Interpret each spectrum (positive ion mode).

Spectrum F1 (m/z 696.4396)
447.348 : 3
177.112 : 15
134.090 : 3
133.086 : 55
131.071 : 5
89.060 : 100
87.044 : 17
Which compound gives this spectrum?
Likely HO-PEG15-OH, OCCOCCOCCOCCOCCOCCOCCOCCOCCOCCOCCOCCOCCOCCOCCO (C30H62O16, [M+NH4]+). Likely class: Organooxygen compounds. Confidence 0.89. Retention 131 s.
Chance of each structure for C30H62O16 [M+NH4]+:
89% HO-PEG15-OH, OCCOCCOCCOCCOCCOCCOCCOCCOCCOCCOCCOCCOCCOCCOCCO
11% none of these
Peaks:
87.044 C4H7O2+
89.060 C4H9O2+ (piece *CCOCCO)
131.071 C6H11O3+
133.086 C6H13O3+ (piece *CCOCCOCCO)
177.112 C8H17O4+ (piece *CCOCCOCCOCCO)

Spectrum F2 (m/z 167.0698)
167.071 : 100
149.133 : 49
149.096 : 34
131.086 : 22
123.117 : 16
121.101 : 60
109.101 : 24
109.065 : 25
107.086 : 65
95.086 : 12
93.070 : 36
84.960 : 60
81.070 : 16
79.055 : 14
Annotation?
Mass differences fit C2H2O3 to 93.070, C3H2O3 to 81.070. Small ions: 109.065 C7H9O+, 107.086 C8H11+, 95.086 C7H11+, 93.070 C7H9+, 81.070 C6H9+, 79.055 C6H7+. No confident formula. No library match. Retention 129 s.

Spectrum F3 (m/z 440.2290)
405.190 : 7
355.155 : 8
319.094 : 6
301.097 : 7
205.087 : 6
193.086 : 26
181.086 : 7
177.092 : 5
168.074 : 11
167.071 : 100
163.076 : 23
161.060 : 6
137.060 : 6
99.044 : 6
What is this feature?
Tentatively 5,5'-Dimethoxysecoisolariciresinol, COc1cc(CC(CO)C(CO)Cc2cc(OC)c(O)c(OC)c2)cc(OC)c1O (C22H30O8, [M+NH4]+). Likely class: Dibenzylbutane lignans. Confidence 0.51. Retention 130 s.
Chance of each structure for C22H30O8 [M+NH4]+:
51% 5,5'-Dimethoxysecoisolariciresinol, COc1cc(CC(CO)C(CO)Cc2cc(OC)c(O)c(OC)c2)cc(OC)c1O
49% none of these
Peaks:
99.044 C5H7O2+
137.060 C8H9O2+
161.060 C10H9O2+
163.076 C10H11O2+
167.071 C9H11O3+
177.092 C11H13O2+
181.086 C10H13O3+
193.086 C11H13O3+
205.087 C12H13O3+
355.155 C21H23O5+
405.190 C22H29O7+

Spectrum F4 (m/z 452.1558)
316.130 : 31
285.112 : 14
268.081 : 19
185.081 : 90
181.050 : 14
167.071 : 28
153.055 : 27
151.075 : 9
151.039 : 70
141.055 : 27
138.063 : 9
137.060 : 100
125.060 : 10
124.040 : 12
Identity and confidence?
Best ion formula, uncertain: C21H26NO10+. Confidence 0.66. Retention 131 s.
Peaks:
124.040 C6H6NO2+
125.060 C7H9O2+
137.060 C8H9O2+
141.055 C7H9O3+
151.039 C8H7O3+
151.075 C9H11O2+
153.055 C8H9O3+
167.071 C9H11O3+
181.050 C9H9O4+
185.081 C9H13O4+
268.081 C12H14NO6+
285.112 C17H17O4+
316.130 C18H20O5+•

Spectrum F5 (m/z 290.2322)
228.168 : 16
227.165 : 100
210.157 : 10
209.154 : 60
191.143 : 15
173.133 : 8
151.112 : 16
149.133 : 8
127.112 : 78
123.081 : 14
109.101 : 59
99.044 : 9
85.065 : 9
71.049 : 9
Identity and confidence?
C15H32NO4+; most likely C15H28O4 as [M+NH4]+. No structure assigned. Confidence 0.85. Retention 129 s.
Peaks:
71.049 C4H7O+
85.065 C5H9O+
99.044 C5H7O2+
109.101 C8H13+
127.112 C8H15O+
149.133 C11H17+
151.112 C10H15O+
173.133 C13H17+
191.143 C13H19O+
209.154 C13H21O2+
227.165 C13H23O3+

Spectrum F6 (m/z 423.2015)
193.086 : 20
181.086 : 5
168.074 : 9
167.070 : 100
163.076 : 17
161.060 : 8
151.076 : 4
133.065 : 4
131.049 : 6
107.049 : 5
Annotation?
Tentatively 5,5'-Dimethoxysecoisolariciresinol, COc1cc(CC(CO)C(CO)Cc2cc(OC)c(O)c(OC)c2)cc(OC)c1O (C22H30O8, [M+H]+). Likely class: Dibenzylbutane lignans. Confidence 0.56. Retention 128 s.
Chance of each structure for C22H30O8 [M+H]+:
56% 5,5'-Dimethoxysecoisolariciresinol, COc1cc(CC(CO)C(CO)Cc2cc(OC)c(O)c(OC)c2)cc(OC)c1O
4% COc1cc(CC(O)C(O)CC(O)CCc2cc(OC)c(O)c(OC)c2)ccc1O
40% none of these
Peaks:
107.049 C7H7O+
131.049 C9H7O+
133.065 C9H9O+
161.060 C10H9O2+
163.076 C10H11O2+
167.070 C9H11O3+
181.086 C10H13O3+
193.086 C11H13O3+

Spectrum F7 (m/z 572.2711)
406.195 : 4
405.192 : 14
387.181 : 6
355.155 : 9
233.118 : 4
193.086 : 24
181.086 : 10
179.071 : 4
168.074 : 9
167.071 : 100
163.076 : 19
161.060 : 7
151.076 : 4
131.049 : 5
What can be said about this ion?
Tentatively Ssioriside, COc1cc(CC(CO)C(COC2OCC(O)C(O)C2O)Cc2cc(OC)c(O)c(OC)c2)cc(OC)c1O or a related isomer (C27H38O12, [M+NH4]+). Likely class: Lignan glycosides. Confidence 0.69. Retention 129 s.
Chance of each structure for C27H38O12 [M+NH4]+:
69% Ssioriside, COc1cc(CC(CO)C(COC2OCC(O)C(O)C2O)Cc2cc(OC)c(O)c(OC)c2)cc(OC)c1O
31% none of these
Peaks:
131.049 C9H7O+
161.060 C10H9O2+
163.076 C10H11O2+
167.071 C9H11O3+
179.071 C10H11O3+
181.086 C10H13O3+
193.086 C11H13O3+
233.118 C14H17O3+
405.192 C22H29O7+

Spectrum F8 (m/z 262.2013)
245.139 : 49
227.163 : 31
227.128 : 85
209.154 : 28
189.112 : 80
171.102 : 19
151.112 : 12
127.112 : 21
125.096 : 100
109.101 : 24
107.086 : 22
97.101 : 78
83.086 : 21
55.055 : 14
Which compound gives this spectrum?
Best ion formula, uncertain: C13H28NO4+. Confidence 0.55. Retention 128 s.
Peaks:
55.055 C4H7+
83.086 C6H11+
97.101 C7H13+
107.086 C8H11+
109.101 C8H13+
127.112 C8H15O+
151.112 C10H15O+
189.112 C9H17O4+
209.154 C13H21O2+
227.163 C13H23O3+

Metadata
Organism or sample type: Homo sapiens
MS platform: Q Exactive
Study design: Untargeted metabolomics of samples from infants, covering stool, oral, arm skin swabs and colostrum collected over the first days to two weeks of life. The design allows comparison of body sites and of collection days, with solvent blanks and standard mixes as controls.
Sample metadata: extract: ethanol-water (9:1); material: arm skin swab; method: C18 reverse phase, positive ESI, Q Exactive; time: day 2
